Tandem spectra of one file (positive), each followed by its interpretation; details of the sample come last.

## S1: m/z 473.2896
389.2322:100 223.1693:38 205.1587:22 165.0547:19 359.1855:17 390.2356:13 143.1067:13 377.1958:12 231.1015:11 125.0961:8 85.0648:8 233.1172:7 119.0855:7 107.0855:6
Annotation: Fragments: 389.2322 C23H33O5+, 359.1855 C21H27O5+, 223.1693 C14H23O2+, 205.1587 C14H21O+, 165.0547 C9H9O3+, 143.1067 C8H15O2+. Ion C28H41O6+, likely [M+H]+ of C28H40O6; structure open. Confidence 0.79. Observed at 12.5 min.
Structure candidates for C28H40O6 [M+H]+, most likely first: Cochlioquinone b, CCC(C)C(=O)C(C)C1=CC(=O)C2=C(OC3(C)CCC4OC(C(C)(C)O)CCC4(C)C3C2)C1=O, p=30%; CCC(C)C(=O)C(C)C1=CC(=O)C2=C(OC3(C)CCC4OC(C)(C)C(O)CCC4(C)C3C2)C1=O, p=8%; other, p=62%

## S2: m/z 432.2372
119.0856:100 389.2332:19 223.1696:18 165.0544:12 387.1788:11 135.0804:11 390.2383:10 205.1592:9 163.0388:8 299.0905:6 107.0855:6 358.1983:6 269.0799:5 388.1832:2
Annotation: Ion formula probably C24H34NO6+. A better scan would help confirm this. Confidence 0.78. Observed at 12.4 min.

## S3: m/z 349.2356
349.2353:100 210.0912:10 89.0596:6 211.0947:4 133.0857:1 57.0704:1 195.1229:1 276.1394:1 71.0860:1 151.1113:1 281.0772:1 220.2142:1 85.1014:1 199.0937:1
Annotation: Low-mass fragments fit 89.0596 C4H9O2+, 71.0860 C5H11+, 57.0704 C4H9+. Observed at 12.5 min.

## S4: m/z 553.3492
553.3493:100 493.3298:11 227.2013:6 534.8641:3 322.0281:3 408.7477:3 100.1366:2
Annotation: Ion formula probably C32H50NaO6+. Confidence 0.69. Observed at 12.5 min.

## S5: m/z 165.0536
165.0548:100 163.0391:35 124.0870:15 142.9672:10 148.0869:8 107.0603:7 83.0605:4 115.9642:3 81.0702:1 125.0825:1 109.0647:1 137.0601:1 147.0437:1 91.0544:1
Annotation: Ion formula probably C9H9O3+. Observed at 12.6 min.

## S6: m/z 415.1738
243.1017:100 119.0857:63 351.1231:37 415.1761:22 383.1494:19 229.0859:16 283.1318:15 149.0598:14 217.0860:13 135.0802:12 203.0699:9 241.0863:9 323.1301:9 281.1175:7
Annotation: Candidate ion formulas, none certain: C23H27O7+ (87% of fragment height). Precursor loses C5H8O4 to 283.1318. Low-mass fragments fit 119.0857 C9H11+. Observed at 12.4 min.

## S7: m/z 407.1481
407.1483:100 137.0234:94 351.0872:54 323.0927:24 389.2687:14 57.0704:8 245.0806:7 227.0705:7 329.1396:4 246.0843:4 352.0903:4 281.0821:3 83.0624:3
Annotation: Peaks explained: 351.0872 C20H15O6+, 137.0234 C7H5O3+. Ion formula probably C24H23O6+. Confidence 0.87. Observed at 12.5 min.

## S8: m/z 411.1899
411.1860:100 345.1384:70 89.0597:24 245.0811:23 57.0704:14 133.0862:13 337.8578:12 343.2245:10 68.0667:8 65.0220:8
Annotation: Low-mass fragments fit 133.0862 C6H13O3+, 89.0597 C4H9O2+, 57.0704 C4H9+. Observed at 12.6 min.

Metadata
Acquired on: Q-Exactive plus
Preparation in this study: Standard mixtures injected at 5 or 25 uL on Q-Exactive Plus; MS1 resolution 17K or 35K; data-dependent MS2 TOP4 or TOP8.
Run type: standard
Material: NIH standard mixture
Dose: concentration level 1
Method: MS1 resolution 17K, TOP8
Data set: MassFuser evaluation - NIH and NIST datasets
